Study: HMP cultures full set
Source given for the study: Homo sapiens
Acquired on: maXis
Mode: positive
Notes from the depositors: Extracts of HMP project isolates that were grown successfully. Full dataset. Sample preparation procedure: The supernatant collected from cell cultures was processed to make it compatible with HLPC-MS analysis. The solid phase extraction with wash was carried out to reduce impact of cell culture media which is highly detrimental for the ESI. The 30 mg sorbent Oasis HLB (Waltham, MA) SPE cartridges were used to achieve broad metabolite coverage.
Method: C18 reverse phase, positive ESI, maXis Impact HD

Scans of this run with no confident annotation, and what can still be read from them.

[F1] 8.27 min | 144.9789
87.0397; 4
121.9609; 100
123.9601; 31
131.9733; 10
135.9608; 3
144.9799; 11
Reads as inorganic or metal-containing ion. This scan alone may not settle the call.

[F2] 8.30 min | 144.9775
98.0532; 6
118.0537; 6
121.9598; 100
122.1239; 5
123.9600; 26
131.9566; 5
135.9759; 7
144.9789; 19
Reads as inorganic or metal-containing ion. This scan alone may not settle the call.

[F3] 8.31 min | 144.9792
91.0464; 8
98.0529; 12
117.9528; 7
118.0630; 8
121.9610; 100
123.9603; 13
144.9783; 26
Reads as inorganic or metal-containing ion.

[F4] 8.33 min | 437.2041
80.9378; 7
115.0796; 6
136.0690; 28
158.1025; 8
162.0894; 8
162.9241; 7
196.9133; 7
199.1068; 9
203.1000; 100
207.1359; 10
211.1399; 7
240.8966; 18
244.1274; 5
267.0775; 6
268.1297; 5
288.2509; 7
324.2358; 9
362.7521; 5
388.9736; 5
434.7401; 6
Ion formula probably C20H29N4O7+. This scan alone may not settle the call.

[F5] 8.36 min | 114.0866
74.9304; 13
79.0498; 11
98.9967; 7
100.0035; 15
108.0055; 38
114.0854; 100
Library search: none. No confident formula. Mass differences fit H2O + NH3 to 79.0498.

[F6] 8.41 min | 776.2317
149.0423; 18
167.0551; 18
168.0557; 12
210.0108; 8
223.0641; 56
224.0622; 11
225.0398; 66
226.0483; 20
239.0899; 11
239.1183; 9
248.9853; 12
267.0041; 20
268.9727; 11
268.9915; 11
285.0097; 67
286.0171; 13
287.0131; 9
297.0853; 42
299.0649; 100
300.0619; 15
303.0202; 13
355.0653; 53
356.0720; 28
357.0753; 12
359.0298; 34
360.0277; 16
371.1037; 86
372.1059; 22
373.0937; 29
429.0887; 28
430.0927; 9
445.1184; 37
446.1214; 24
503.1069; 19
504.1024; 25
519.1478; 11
Reads as siloxane background ion. This scan alone may not settle the call.

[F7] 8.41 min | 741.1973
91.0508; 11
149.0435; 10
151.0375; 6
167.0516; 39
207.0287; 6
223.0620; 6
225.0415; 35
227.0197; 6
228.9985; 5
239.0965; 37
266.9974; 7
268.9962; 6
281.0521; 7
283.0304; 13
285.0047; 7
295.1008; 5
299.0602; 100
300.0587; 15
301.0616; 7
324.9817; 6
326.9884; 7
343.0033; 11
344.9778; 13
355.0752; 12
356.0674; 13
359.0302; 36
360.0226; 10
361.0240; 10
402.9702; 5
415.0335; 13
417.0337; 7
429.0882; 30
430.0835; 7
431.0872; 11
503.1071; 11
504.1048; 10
Reads as siloxane background ion. This scan alone may not settle the call.

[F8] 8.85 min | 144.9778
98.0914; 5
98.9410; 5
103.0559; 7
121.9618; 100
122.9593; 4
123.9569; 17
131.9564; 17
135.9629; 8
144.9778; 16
Reads as inorganic or metal-containing ion. This scan alone may not settle the call.

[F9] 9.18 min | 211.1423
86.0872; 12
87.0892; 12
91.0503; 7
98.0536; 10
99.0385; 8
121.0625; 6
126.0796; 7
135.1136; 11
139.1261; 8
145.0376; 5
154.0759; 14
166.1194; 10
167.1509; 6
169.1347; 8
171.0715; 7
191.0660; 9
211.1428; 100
Ion formula probably C11H19N2O2+. This scan alone may not settle the call.

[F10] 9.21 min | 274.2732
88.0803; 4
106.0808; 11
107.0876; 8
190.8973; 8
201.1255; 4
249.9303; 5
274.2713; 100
The ion is C16H36NO2+. This scan alone may not settle the call.

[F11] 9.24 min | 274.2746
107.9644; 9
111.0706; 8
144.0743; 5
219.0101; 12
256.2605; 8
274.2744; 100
Ion formula probably C16H36NO2+.

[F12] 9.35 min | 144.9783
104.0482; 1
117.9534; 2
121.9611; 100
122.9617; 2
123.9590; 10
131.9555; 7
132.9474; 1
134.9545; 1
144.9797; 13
Reads as inorganic or metal-containing ion. This scan alone may not settle the call.

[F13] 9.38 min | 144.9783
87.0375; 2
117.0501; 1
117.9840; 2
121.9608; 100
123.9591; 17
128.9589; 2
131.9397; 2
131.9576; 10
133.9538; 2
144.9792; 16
Reads as inorganic or metal-containing ion. This scan alone may not settle the call.

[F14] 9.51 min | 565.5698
258.1376; 3
278.9918; 4
281.2920; 34
282.2791; 100 [C18H36NO+]
282.9464; 3
283.2893; 11
283.3134; 5
283.3493; 4
284.2829; 5
299.3077; 46
300.3125; 11
301.3197; 6 [C18H41N2O+]
309.1006; 4
309.3228; 26
310.1624; 4
310.2548; 3
310.3102; 89 [C20H40NO+]
310.7878; 4
311.3215; 21
327.3381; 51 [C20H43N2O+]
327.6729; 3
328.3440; 7
331.0921; 2
340.7624; 4
344.9691; 5
405.2269; 3
427.9817; 3
482.3680; 3
496.0706; 3
506.9868; 3
507.3527; 4
525.9100; 3
561.9902; 2
562.3669; 4
563.3669; 3
565.5686; 73 [C36H73N2O2+ (precursor)]
Tentatively N-[2-(hexadecanoylamino)ethyl]octadecanamide, CCCCCCCCCCCCCCCCCC(=O)NCCNC(=O)CCCCCCCCCCCCCCC or a related isomer (C36H72N2O2, [M+H]+). This scan alone may not settle the call.
Ranked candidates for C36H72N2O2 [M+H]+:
  N-[2-(hexadecanoylamino)ethyl]octadecanamide, CCCCCCCCCCCCCCCCCC(=O)NCCNC(=O)CCCCCCCCCCCCCCC (0.65)
  other (0.35)

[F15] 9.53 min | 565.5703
87.0554; 3
105.0591; 2
107.9586; 2
121.0982; 2
144.9968; 2
159.9863; 2
208.9100; 2
226.9821; 3
240.2357; 2
281.2954; 20 [C18H37N2+]
282.2789; 98 [C18H36NO+]
283.2807; 18
285.1358; 1
299.2470; 3
299.3037; 27 [C18H39N2O+]
299.3518; 2
300.3036; 6
304.9106; 2
309.3263; 23 [C20H41N2+]
310.0192; 2
310.3080; 100 [C20H40NO+]
311.3112; 18
312.7498; 2
313.1790; 2
327.2882; 1
327.3346; 32 [C20H43N2O+]
328.3409; 12
357.0164; 2
399.1510; 2
404.0279; 2
445.2142; 1
518.2084; 2
547.5566; 2
548.5732; 2
563.3016; 1
565.5668; 63 [C36H73N2O2+ (precursor)]
[M+H]+ of C36H72N2O2; probably N-[2-(hexadecanoylamino)ethyl]octadecanamide, CCCCCCCCCCCCCCCCCC(=O)NCCNC(=O)CCCCCCCCCCCCCCC or a near isomer.
Ranked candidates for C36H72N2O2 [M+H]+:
  N-[2-(hexadecanoylamino)ethyl]octadecanamide, CCCCCCCCCCCCCCCCCC(=O)NCCNC(=O)CCCCCCCCCCCCCCC (0.72)
  other (0.28)
